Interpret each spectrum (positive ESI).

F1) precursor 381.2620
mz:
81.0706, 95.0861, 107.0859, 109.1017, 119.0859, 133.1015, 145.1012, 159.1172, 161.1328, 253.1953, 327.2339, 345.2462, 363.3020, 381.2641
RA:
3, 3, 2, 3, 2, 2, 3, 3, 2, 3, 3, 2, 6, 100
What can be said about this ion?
Best ion formula, uncertain: C22H37O5+. The call may need more than this one scan. Estimated probability 0.72. tR 392 s.
Peaks: m/z 81.0706 C6H9+ | m/z 95.0861 C7H11+ | m/z 107.0859 C8H11+ | m/z 109.1017 C8H13+ | m/z 119.0859 C9H11+ | m/z 133.1015 C10H13+ | m/z 145.1012 C11H13+ | m/z 159.1172 C12H15+ | m/z 161.1328 C12H17+ | m/z 253.1953 C19H25+ | m/z 327.2339 C22H31O2+ | m/z 381.2641 C22H37O5+ (precursor)

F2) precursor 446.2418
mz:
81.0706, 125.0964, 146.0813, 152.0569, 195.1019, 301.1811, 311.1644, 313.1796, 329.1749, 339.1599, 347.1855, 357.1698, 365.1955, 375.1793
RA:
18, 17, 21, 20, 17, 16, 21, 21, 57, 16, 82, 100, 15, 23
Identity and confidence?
Small ions: 146.0813 C6H12NO3+, 125.0964 C8H13O+, 81.0706 C6H9+. No confident formula. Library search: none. tR 393 s.

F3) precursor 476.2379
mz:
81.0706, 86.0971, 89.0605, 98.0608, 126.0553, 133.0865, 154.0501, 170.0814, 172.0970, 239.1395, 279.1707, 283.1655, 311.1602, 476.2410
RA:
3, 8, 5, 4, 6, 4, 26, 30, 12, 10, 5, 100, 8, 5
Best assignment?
Small ions: 154.0501 C7H8NO3+, 126.0553 C6H8NO2+, 86.0971 C5H12N+. No confident formula. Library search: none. tR 393 s.

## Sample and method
Organism or sample type: Mus musculus
Mass spectrometer: Q Exactive
Preparation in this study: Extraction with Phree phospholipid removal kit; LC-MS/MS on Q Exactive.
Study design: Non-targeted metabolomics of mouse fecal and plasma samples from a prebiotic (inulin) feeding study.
Material: feces
Treatment: inulin prebiotic
Extract: Phree phospholipid removal kit
Project: Plasma and Fecal Samples
Tags: metabolomics, plasma
